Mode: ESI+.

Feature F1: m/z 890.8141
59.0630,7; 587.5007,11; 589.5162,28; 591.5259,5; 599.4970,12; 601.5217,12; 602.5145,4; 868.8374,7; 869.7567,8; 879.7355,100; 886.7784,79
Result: Best ion formula, uncertain: C56H108NO6+. Some main peaks are unassigned, so the spectrum may be mixed. tR 626 s.

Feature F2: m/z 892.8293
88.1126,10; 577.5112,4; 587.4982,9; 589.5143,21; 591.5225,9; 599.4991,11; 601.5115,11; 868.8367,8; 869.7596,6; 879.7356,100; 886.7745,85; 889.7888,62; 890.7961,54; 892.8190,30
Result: Best ion formula, uncertain: C56H110NO6+. Some main peaks are unassigned, so the spectrum may be mixed. tR 626 s.

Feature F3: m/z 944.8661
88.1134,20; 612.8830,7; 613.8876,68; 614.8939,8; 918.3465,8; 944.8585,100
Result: Best ion formula, uncertain: C60H114NO6+. A better scan would help confirm this. tR 626 s.

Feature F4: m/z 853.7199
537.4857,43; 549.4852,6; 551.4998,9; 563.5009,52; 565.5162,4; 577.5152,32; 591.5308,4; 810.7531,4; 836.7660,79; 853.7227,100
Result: Best ion formula, uncertain: C53H98NaO6+. This ion alone may not settle the call. (p = 0.83). tR 628 s.

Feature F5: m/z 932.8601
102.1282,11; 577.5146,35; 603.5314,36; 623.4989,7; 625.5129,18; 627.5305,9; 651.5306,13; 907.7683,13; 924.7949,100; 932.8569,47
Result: Composition C59H114NO6+; not identified further. Some main peaks are unassigned, so the spectrum may be mixed. tR 629 s.

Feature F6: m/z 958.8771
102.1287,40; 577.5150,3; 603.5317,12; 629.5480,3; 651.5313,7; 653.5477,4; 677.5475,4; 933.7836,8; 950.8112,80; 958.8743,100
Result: Best ion formula, uncertain: C61H116NO6+. tR 629 s.

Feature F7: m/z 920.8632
88.1128,13; 265.2521,4 "C18H33O+"; 575.4994,16; 577.5155,100 "C37H69O4+"; 579.5298,14 "C37H71O4+"; 603.5309,74; 920.8585,49 "C58H114NO6+ (precursor)"
Result: C58H114NO6+; most likely C58H110O6 as [M+NH4]+. No structure assigned. Likely class: Glycerolipids. (p = 0.89). tR 639 s.

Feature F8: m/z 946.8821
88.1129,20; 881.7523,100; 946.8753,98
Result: Best ion formula, uncertain: C60H116NO6+. A better scan would help confirm this. tR 641 s.

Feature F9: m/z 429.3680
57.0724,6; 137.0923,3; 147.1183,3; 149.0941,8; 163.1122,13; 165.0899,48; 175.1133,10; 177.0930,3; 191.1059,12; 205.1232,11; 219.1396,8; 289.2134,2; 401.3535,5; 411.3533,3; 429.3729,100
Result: By mass alone: 163.1122 C11H15O+. Formula candidates: C24H49N2O4+ 0.30. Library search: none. tR 652 s.

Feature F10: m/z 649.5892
163.1106,8 "C11H15O+"; 165.0903,44 "C10H13O2+"; 177.0890,6; 205.1205,6 "C13H17O2+"; 361.3078,5 "C24H41O2+"; 369.3477,14; 401.3371,4; 429.3706,100 "C29H49O2+"; 649.5887,37 "C45H77O2+ (precursor)"
Result: A weak lead: CE 18:2, C45H76O2, [M+H]+. (p = 0.56). tR 653 s.

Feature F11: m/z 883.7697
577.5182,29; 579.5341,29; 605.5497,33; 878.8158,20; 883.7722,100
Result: Best ion formula, uncertain: C55H104NaO6+. tR 653 s.

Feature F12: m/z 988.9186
102.1280,6; 603.5321,22 "C39H71O4+"; 605.5481,27 "C39H73O4+"; 607.5622,5 "C39H75O4+"; 904.8346,18 "C57H110NO6+ (loss of C6H12)"; 922.8777,22 "C58H116NO6+ (loss of C5H6)"; 948.7733,8; 948.8923,100 "C60H118NO6+ (loss of C3H4)"; 988.9207,29 "C63H122NO6+ (precursor)"
Result: Best ion formula, uncertain: C63H122NO6+. A better scan would help confirm this. (p = 0.69). tR 654 s.

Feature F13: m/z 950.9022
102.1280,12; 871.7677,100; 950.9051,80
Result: Best ion formula, uncertain: C60H118NO6+. The selected precursor is its M+2 isotope peak. tR 659 s.

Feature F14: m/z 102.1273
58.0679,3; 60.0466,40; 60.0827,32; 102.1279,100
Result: Best ion formula, uncertain: C6H16N+. May be an in-source fragment. tR 665 s.

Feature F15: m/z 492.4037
102.1282,100; 149.0224,16 "C8H5O3+"; 279.1592,5 "C16H23O4+"; 391.2821,7 "C24H39O4+"; 478.3882,18 "C29H52NO4+ (loss of CH2)"; 492.4052,4 "C30H54NO4+ (precursor)"
Result: Best ion formula, uncertain: C30H54NO4+. The call may need more than this one scan. (p = 0.74). tR 666 s.

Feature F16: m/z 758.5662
184.0721,29 "C5H15NO4P+"; 369.3499,100 "C27H45+"; 391.2812,6 "C24H39O4+"; 397.3814,10 "C29H49+"; 478.3845,10; 492.4041,10 "C30H54NO4+"; 579.5305,32 "C37H71O4+"; 666.6155,15; 694.5346,6 "C37H77NO8P+ (loss of C5H4)"; 694.6481,11; 758.5644,84 "C42H81NO8P+ (precursor)"
Result: Best ion formula, uncertain: C42H81NO8P+. (p = 0.69). tR 667 s.

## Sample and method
Source: Homo sapiens
Material: plasma
Project: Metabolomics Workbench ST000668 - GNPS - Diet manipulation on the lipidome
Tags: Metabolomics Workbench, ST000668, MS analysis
